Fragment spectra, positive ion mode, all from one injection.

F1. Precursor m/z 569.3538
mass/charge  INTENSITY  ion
101.0598  0.032
111.0805  0.031
113.0595  0.053  C6H9O2+
118.0861  0.072  C5H12NO2+
123.0803  0.067  C8H11O+
185.1648  0.066  C10H21N2O+
186.1485  0.049  C10H20NO2+
199.1803  0.213  C11H23N2O+
208.0967  0.044  C11H14NO3+
226.1074  0.264  C11H16NO4+
227.1751  0.181  C12H23N2O2+
231.1702  0.841  C11H23N2O3+
232.1737  0.039
244.1181  0.052  C11H18NO5+
293.1854  0.046  C16H25N2O3+
311.1964  0.328  C16H27N2O4+
339.1913  1.000  C17H27N2O5+
339.2122  0.040
340.1947  0.121
353.1700  0.056  C17H25N2O6+
356.2185  0.102  C17H30N3O5+
357.2015  0.134  C17H29N2O6+
424.2798  0.031
452.2756  0.073  C23H38N3O6+
466.2539  0.059  C23H36N3O7+
470.2858  0.052  C23H40N3O7+
Annotation: Tentative composition C28H49N4O8+. Observed at 5.3 min.

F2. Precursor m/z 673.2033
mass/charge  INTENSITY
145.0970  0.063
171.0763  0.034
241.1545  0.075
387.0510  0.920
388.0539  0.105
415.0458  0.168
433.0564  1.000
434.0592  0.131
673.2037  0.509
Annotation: Candidate ion formulas, none certain: C35H33N2O12+ (100% of fragment height). By mass alone: 145.0970 C6H13N2O2+. Observed at 4.8 min.

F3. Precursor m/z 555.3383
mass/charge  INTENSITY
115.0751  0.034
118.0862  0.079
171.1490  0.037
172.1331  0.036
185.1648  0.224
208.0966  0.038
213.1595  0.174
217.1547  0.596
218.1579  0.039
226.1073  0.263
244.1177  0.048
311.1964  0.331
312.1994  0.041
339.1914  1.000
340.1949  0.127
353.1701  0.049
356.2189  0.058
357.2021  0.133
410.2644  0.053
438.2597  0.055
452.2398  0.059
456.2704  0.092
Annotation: Candidate ion formulas, none certain: C27H47N4O8+ (97% of fragment height). By mass alone: 118.0862 C5H12NO2+. Observed at 4.8 min.

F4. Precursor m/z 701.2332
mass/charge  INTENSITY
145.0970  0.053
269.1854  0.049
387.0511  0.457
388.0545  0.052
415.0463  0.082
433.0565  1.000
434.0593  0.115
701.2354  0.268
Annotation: Candidate ion formulas, none certain: C37H37N2O12+ (100% of fragment height). By mass alone: 145.0970 C6H13N2O2+. Observed at 5.8 min.

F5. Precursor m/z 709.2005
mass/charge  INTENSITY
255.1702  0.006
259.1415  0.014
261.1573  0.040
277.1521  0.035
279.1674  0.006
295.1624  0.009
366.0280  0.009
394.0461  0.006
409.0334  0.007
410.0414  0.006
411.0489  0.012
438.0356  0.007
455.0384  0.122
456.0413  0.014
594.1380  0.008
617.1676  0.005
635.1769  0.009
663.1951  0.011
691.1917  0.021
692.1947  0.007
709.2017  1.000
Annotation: Candidate ion formulas, none certain: C36H34N2NaO12+ (100% of fragment height); C38H33N2O12+ (96% of fragment height). Neutral losses: H2O to 691.1917. Observed at 5.3 min.

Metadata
Organism or sample type: Streptomyces sp.
MS platform: Q Exactive
Study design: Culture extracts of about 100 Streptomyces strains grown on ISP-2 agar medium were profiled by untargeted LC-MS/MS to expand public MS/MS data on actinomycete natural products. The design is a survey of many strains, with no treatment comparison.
This injection: material: culture extract; medium: ISP-2 agar; extract: methanol; method: C18 reversed phase, positive mode DDA, Q Exactive; time: 14 days
Dataset: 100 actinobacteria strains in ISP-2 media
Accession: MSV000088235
